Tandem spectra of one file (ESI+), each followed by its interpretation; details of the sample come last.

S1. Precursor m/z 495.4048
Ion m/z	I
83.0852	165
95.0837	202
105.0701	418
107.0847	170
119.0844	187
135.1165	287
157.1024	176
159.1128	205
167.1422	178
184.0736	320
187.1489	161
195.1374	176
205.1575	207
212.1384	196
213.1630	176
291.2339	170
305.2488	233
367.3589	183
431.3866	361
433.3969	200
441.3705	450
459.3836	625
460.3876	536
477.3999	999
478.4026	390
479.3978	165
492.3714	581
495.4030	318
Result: Neutral losses: 2 H2O to 459.3836. Low-mass fragments fit 167.1422 C11H19O+, 159.1128 C7H15N2O2+, 135.1165 C10H15+, 105.0701 C8H9+, 83.0852 C6H11+. Retention 10.9 min.

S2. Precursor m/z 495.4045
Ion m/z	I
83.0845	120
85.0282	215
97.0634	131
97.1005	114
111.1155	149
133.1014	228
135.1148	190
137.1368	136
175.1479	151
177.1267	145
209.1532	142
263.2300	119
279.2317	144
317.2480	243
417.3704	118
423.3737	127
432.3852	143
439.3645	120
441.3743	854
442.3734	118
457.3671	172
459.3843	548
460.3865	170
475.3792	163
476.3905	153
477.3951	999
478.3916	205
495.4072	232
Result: Best ion formula, uncertain: C30H55O5+. Retention 11.0 min.

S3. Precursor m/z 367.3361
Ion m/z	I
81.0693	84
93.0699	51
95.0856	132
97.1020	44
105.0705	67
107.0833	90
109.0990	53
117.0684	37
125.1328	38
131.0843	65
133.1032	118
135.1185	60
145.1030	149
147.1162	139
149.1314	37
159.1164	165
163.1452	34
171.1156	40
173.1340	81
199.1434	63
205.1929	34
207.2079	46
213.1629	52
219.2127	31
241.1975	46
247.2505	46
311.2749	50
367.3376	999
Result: Low-mass fragments fit 159.1164 C12H15+, 147.1162 C11H15+, 95.0856 C7H11+, 93.0699 C7H9+, 81.0693 C6H9+. Retention 11.0 min.

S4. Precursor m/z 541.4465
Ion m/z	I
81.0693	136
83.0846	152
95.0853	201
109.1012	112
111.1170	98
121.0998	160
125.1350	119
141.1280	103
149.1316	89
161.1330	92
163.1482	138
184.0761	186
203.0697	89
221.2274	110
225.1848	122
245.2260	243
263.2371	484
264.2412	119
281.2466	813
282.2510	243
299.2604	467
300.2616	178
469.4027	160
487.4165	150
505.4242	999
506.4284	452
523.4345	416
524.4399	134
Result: Likely formula C32H60O6 ([M+H]+, ion C32H61O6+). Retention 11.1 min.
Fragment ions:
- 81.0693 = C6H9+
- 83.0846 = C6H11+
- 95.0853 = C7H11+
- 109.1012 = C8H13+
- 111.1170 = C8H15+
- 141.1280 = C9H17O+
- 149.1316 = C11H17+
- 161.1330 = C12H17+
- 163.1482 = C12H19+
- 225.1848 = C14H25O2+
- 245.2260 = C18H29+
- 263.2371 = C18H31O+
- 281.2466 = C18H33O2+
- 469.4027 = C32H53O2+
- 505.4242 = C32H57O4+
- 523.4345 = C32H59O5+

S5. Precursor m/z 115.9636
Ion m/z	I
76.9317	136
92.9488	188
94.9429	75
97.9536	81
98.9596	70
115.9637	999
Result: Likely inorganic or metal-containing ion. Retention 11.1 min.

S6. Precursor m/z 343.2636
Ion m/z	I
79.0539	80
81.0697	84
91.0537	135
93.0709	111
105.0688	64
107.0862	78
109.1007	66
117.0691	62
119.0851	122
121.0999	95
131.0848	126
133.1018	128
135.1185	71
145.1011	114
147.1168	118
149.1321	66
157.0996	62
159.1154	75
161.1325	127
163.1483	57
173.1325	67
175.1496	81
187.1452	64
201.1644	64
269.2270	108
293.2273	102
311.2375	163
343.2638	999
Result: Ion formula C23H35O2+; adduct and structure open. Retention 11.1 min.
Fragment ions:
- 79.0539 = C6H7+
- 81.0697 = C6H9+
- 91.0537 = C7H7+
- 105.0688 = C8H9+
- 107.0862 = C8H11+
- 109.1007 = C8H13+
- 117.0691 = C9H9+
- 119.0851 = C9H11+
- 131.0848 = C10H11+
- 133.1018 = C10H13+
- 145.1011 = C11H13+
- 147.1168 = C11H15+
- 149.1321 = C11H17+
- 161.1325 = C12H17+
- 163.1483 = C12H19+
- 173.1325 = C13H17+
- 343.2638 = C23H35O2+ (precursor)

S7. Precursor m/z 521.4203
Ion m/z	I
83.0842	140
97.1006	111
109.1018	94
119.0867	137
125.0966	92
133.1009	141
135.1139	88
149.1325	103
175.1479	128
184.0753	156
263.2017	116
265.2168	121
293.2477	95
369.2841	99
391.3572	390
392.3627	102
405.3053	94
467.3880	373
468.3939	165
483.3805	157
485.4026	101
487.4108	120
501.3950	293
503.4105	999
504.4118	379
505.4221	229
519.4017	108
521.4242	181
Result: Ion formula C32H57O5+; adduct and structure open. A better scan would help confirm this. Retention 11.2 min.

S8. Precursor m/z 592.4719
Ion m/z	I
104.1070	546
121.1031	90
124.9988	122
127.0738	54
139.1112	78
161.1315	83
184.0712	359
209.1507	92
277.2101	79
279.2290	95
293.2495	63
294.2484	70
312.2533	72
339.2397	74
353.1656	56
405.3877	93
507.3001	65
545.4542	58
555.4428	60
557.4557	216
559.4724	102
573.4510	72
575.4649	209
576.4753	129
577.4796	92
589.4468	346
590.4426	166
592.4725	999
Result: Low-mass fragments fit 139.1112 C9H15O+, 104.1070 C5H14NO+. Retention 11.2 min.

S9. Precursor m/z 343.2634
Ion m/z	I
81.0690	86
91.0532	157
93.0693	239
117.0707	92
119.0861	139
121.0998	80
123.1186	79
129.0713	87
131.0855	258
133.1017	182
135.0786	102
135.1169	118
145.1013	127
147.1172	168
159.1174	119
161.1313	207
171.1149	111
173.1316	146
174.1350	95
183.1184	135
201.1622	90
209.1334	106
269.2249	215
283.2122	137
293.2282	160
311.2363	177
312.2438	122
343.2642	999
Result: Ion formula C23H35O2+; adduct and structure open. A better scan would help confirm this. Retention 11.2 min.
Fragment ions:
- 81.0690 = C6H9+
- 91.0532 = C7H7+
- 93.0693 = C7H9+
- 119.0861 = C9H11+
- 131.0855 = C10H11+
- 133.1017 = C10H13+
- 135.1169 = C10H15+
- 145.1013 = C11H13+
- 147.1172 = C11H15+
- 159.1174 = C12H15+
- 161.1313 = C12H17+
- 173.1316 = C13H17+
- 269.2249 = C20H29+
- 311.2363 = C22H31O+
- 312.2438 = C22H32O+•
- 343.2642 = C23H35O2+ (precursor)

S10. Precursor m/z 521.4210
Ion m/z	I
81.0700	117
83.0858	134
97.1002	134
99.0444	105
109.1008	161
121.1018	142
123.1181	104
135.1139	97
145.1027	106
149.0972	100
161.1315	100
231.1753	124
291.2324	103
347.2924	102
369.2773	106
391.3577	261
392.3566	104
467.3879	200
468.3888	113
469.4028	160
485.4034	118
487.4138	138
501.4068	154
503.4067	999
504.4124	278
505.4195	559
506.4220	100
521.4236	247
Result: Best ion formula, uncertain: C32H57O5+. A better scan would help confirm this. Retention 11.2 min.

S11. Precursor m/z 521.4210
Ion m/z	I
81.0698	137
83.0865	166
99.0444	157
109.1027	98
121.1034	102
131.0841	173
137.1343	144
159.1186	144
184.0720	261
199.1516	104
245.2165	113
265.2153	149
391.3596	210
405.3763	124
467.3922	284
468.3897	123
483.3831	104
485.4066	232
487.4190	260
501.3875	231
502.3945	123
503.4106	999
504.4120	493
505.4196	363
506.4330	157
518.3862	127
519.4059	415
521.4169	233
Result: Ion formula C32H57O5+; adduct and structure open. A better scan would help confirm this. Retention 11.2 min.

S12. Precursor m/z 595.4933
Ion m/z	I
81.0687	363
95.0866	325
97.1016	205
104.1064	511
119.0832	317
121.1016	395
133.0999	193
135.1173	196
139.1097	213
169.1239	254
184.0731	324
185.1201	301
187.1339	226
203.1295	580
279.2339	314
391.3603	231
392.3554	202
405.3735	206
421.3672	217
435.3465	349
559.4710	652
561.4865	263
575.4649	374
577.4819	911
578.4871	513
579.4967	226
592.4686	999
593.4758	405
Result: Neutral losses: H2O to 577.4819, 2 H2O to 559.4710. Low-mass fragments fit 104.1064 C5H14NO+. Retention 11.3 min.

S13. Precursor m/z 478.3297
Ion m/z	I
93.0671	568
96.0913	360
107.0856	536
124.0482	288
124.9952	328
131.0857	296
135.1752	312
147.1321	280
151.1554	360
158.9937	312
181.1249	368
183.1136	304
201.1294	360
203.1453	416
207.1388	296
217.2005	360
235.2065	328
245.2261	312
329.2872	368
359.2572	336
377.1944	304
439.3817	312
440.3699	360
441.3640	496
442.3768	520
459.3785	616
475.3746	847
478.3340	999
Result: Best ion formula, uncertain: C24H49NO6P+. A better scan would help confirm this. Retention 11.3 min.

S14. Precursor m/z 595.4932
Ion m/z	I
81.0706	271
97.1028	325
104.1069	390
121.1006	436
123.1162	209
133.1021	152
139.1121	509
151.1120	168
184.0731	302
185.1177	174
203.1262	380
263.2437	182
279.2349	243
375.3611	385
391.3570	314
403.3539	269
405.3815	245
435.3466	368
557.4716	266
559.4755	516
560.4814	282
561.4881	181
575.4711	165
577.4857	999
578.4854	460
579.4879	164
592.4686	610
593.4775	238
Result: Low-mass fragments fit 123.1162 C9H15+, 121.1006 C9H13+, 104.1069 C5H14NO+. Retention 11.3 min.

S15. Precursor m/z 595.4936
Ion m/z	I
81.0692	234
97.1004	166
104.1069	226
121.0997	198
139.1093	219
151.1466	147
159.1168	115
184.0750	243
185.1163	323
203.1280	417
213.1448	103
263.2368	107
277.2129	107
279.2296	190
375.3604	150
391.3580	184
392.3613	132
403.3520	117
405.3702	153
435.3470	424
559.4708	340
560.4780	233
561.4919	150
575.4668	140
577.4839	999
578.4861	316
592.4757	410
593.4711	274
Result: Best ion formula, uncertain: C36H67O6+. Retention 11.3 min.

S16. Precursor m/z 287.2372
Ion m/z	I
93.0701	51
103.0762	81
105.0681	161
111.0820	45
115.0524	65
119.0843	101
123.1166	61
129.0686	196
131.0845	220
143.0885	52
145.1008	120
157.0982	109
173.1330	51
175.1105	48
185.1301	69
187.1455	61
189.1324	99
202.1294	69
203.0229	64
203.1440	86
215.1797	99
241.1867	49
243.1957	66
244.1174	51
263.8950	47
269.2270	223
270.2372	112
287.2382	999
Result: Neutral losses: H2O to 269.2270. Low-mass fragments fit 145.1008 C11H13+, 123.1166 C9H15+, 93.0701 C7H9+. Retention 11.3 min.

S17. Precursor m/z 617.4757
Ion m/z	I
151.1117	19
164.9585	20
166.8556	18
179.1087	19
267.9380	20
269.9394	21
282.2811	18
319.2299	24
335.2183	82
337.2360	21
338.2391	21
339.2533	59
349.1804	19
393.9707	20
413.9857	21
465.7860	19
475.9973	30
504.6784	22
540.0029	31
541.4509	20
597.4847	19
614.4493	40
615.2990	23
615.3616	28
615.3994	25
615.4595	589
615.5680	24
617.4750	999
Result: Best ion formula, uncertain: C36H66NaO6+. A better scan would help confirm this. Retention 11.4 min.

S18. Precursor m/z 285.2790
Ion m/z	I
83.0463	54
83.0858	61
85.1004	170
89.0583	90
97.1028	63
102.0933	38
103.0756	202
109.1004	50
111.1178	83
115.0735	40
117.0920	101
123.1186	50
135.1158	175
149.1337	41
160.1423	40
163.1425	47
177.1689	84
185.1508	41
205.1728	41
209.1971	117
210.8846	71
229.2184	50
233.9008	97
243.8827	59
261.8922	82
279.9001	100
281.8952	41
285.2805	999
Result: Low-mass fragments fit 103.0756 C5H11O2+, 83.0858 C6H11+. Retention 11.4 min.

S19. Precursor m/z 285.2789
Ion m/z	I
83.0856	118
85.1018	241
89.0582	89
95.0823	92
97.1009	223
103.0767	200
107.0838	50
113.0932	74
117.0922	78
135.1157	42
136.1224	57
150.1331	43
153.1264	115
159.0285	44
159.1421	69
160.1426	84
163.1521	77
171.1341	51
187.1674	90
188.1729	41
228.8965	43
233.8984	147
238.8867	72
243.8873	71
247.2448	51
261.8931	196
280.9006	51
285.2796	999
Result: Ion formula C18H37O2+; adduct and structure open. Retention 11.4 min.

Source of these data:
Source: Homo sapiens
MS platform: maXis 4G
Preparation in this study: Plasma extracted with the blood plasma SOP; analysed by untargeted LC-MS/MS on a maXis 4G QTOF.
Material: blood plasma
Clinical group: healthy
Dataset: Nobel twin study blood plasma
Repository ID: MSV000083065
